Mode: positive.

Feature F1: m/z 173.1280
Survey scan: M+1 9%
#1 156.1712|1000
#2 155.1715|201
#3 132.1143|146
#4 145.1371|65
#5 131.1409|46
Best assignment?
Tentative composition C8H17N2O2+. This ion alone may not settle the call. Some main peaks are unassigned, so the spectrum may be mixed. Eluted at 12.1 min. Collision energy 35.

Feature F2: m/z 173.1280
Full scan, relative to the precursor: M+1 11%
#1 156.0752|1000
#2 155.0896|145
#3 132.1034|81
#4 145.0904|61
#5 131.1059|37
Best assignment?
The ion is C8H17N2O2+. A better scan would help confirm this. Some main peaks are unassigned, so the spectrum may be mixed. Eluted at 12.1 min. Collision energy 35.

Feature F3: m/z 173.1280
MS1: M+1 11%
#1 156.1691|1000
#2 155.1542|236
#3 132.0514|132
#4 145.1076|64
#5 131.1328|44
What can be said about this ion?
The ion is C8H17N2O2+. A better scan would help confirm this. Some main peaks are unassigned, so the spectrum may be mixed. Eluted at 12.2 min. Collision energy 35.

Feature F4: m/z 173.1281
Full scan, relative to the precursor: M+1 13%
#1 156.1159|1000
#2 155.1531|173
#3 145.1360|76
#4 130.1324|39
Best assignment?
Tentative composition C8H17N2O2+. A better scan would help confirm this. Some main peaks are unassigned, so the spectrum may be mixed. Eluted at 12.2 min. Collision energy 35.

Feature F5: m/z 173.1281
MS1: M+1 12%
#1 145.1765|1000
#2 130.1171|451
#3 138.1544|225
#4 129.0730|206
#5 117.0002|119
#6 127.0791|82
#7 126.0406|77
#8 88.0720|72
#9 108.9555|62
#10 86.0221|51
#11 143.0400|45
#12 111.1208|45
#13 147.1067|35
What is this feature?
Tentative composition C8H17N2O2+. A better scan would help confirm this. Some main peaks are unassigned, so the spectrum may be mixed. Eluted at 12.2 min. Collision energy 35.

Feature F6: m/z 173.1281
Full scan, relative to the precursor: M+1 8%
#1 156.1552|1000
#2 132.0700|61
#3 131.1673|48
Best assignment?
Tentative composition C8H17N2O2+. Some main peaks are unassigned, so the spectrum may be mixed. Eluted at 12.2 min. Collision energy 35.

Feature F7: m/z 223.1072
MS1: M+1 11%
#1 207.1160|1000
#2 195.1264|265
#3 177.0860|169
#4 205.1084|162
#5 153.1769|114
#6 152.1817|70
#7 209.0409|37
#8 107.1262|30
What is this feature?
Tentative composition C11H15N2O3+. This ion alone may not settle the call. Some main peaks are unassigned, so the spectrum may be mixed. Eluted at 12.3 min. Collision energy 35.

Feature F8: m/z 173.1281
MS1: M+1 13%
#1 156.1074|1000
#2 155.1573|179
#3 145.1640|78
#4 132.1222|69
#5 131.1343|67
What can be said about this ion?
Tentative composition C8H17N2O2+. A better scan would help confirm this. Some main peaks are unassigned, so the spectrum may be mixed. Eluted at 12.3 min. Collision energy 35.

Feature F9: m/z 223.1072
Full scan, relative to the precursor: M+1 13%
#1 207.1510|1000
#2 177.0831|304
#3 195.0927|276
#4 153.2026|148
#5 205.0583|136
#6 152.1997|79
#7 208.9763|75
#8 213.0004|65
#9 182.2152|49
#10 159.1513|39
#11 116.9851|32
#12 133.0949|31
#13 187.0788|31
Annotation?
Tentative composition C11H15N2O3+. This ion alone may not settle the call. Some main peaks are unassigned, so the spectrum may be mixed. Eluted at 12.3 min. Collision energy 35.

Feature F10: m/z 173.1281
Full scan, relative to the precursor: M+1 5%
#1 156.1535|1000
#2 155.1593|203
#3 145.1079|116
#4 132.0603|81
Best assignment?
The ion is C8H17N2O2+. A better scan would help confirm this. Some main peaks are unassigned, so the spectrum may be mixed. Eluted at 12.3 min. Collision energy 35.

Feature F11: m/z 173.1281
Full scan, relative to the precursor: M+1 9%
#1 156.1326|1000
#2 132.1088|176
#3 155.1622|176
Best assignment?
Tentative composition C8H17N2O2+. A better scan would help confirm this. Some main peaks are unassigned, so the spectrum may be mixed. Eluted at 12.3 min. Collision energy 35.

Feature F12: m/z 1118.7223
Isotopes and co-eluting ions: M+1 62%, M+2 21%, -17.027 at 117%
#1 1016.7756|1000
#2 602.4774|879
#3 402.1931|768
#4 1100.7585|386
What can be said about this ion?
Tentative composition C60H96N9O11+. This ion alone may not settle the call. Some main peaks are unassigned, so the spectrum may be mixed. Eluted at 12.4 min. Collision energy 35.

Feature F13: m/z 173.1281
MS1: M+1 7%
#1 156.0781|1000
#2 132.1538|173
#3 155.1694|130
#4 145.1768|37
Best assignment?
The ion is C8H17N2O2+. A better scan would help confirm this. Some main peaks are unassigned, so the spectrum may be mixed. Eluted at 12.4 min. Collision energy 35.

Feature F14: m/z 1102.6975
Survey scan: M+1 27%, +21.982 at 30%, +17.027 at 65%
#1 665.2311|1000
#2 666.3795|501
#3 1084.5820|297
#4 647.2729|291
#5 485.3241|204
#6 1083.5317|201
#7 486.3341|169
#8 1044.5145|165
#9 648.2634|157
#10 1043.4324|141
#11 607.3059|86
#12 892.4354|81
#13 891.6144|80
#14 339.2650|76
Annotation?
[M+H]+ of C60H92N8O11; a weak lead is Aureobasidin A, CCC(C)C1NC(=O)C2CCCN2C(=O)C(Cc2ccccc2)N(C)C(=O)C(Cc2ccccc2)NC(=O)C(C(C)C)N(C)C(=O)C(C(C)CC)OC(=O)C(C(C)(C)O)N(C)C(=O)C(CC(C)C)NC(=O)C(C(C)C)N(C)C1=O or something close to it. Likely class: Peptidomimetics. What was isolated is the M+1 isotope of that ion. Eluted at 12.4 min. Collision energy 35.

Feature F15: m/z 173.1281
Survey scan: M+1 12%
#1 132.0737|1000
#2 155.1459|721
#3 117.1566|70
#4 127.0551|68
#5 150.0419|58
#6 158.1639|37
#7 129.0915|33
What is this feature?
Tentative composition C8H17N2O2+. A better scan would help confirm this. Some main peaks are unassigned, so the spectrum may be mixed. Eluted at 12.4 min. Collision energy 35.

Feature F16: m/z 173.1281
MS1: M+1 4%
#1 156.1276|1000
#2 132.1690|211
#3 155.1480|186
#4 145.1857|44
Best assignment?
Tentative composition C8H17N2O2+. A better scan would help confirm this. Some main peaks are unassigned, so the spectrum may be mixed. Eluted at 12.4 min. Collision energy 35.

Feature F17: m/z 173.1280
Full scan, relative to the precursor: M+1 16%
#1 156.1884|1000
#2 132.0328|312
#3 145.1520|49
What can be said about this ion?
Tentative composition C8H17N2O2+. This ion alone may not settle the call. Some main peaks are unassigned, so the spectrum may be mixed. Eluted at 12.5 min. Collision energy 35.

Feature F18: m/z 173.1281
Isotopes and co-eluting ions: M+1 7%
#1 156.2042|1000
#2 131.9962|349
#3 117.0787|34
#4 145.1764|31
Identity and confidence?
Tentative composition C8H17N2O2+. This ion alone may not settle the call. Some main peaks are unassigned, so the spectrum may be mixed. Eluted at 12.5 min. Collision energy 35.

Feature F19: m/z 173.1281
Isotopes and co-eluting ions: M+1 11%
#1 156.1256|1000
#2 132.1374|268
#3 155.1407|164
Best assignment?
Tentative composition C8H17N2O2+. This ion alone may not settle the call. Eluted at 12.5 min. Collision energy 35.

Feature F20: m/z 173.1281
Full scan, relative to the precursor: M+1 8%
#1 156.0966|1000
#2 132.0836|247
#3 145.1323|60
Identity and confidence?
Tentative composition C8H17N2O2+. This ion alone may not settle the call. Some main peaks are unassigned, so the spectrum may be mixed. Eluted at 12.6 min. Collision energy 35.

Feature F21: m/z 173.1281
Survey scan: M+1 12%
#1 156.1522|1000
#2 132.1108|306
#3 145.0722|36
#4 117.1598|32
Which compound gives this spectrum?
Tentative composition C8H17N2O2+. This ion alone may not settle the call. Some main peaks are unassigned, so the spectrum may be mixed. Eluted at 12.6 min. Collision energy 35.

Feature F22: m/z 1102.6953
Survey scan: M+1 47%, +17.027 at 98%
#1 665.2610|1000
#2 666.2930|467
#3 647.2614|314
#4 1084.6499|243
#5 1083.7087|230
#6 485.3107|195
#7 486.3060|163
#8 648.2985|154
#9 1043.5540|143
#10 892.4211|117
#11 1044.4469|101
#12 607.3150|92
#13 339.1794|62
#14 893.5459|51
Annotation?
[M+H]+ of C60H92N8O11; a weak lead is Aureobasidin A, CCC(C)C1NC(=O)C2CCCN2C(=O)C(Cc2ccccc2)N(C)C(=O)C(Cc2ccccc2)NC(=O)C(C(C)C)N(C)C(=O)C(C(C)CC)OC(=O)C(C(C)(C)O)N(C)C(=O)C(CC(C)C)NC(=O)C(C(C)C)N(C)C1=O or something close to it. What was isolated is the M+1 isotope of that ion. Eluted at 12.7 min. Collision energy 35.

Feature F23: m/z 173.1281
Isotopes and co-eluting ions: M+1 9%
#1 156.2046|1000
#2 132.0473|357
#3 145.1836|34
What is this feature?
Tentative composition C8H17N2O2+. This ion alone may not settle the call. Some main peaks are unassigned, so the spectrum may be mixed. Eluted at 12.7 min. Collision energy 35.

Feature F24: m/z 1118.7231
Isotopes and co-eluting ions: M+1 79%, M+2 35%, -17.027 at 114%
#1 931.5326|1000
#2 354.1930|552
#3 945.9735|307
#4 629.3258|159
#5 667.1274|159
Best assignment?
Tentative composition C60H96N9O11+. This ion alone may not settle the call. Eluted at 12.7 min. Collision energy 35.
Fragment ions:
  931.5326: C49H71N8O10+

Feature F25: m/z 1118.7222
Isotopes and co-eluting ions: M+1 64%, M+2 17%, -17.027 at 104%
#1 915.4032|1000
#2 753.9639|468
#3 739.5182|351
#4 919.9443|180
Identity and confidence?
Tentative composition C60H96N9O11+. This ion alone may not settle the call. Some main peaks are unassigned, so the spectrum may be mixed. Eluted at 12.8 min. Collision energy 35.

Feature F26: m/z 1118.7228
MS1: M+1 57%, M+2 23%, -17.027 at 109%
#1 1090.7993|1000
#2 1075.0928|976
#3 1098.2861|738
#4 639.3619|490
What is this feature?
Tentative composition C60H96N9O11+. This ion alone may not settle the call. Some main peaks are unassigned, so the spectrum may be mixed. Eluted at 12.9 min. Collision energy 35.

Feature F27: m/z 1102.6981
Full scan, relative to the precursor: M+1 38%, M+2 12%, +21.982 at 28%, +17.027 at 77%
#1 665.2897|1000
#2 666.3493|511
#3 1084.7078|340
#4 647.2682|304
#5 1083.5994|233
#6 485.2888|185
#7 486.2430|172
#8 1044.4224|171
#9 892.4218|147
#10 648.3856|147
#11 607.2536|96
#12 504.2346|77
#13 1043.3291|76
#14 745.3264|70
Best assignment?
[M+H]+ of C60H92N8O11; a weak lead is Aureobasidin A, CCC(C)C1NC(=O)C2CCCN2C(=O)C(Cc2ccccc2)N(C)C(=O)C(Cc2ccccc2)NC(=O)C(C(C)C)N(C)C(=O)C(C(C)CC)OC(=O)C(C(C)(C)O)N(C)C(=O)C(CC(C)C)NC(=O)C(C(C)C)N(C)C1=O or something close to it. What was isolated is the M+1 isotope of that ion. Eluted at 12.9 min. Collision energy 35.

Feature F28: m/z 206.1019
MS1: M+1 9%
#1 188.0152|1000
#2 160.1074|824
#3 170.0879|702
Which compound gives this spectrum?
Tentative composition C8H16NO5+. A better scan would help confirm this. Some main peaks are unassigned, so the spectrum may be mixed. Eluted at 12.9 min. Collision energy 35.

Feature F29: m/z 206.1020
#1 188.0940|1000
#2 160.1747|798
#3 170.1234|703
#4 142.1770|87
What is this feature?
Tentative composition C8H16NO5+. A better scan would help confirm this. Some main peaks are unassigned, so the spectrum may be mixed. Eluted at 13.0 min. Collision energy 35.

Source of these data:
Study organism: Brassica oleracea var. capitata
MS platform: LTQ-FT (Thermo Fisher Scientific)
Run details: cultivar: Teruyoshi; organism: Brassica oleracea var. capitata; tissue: leaf
Title: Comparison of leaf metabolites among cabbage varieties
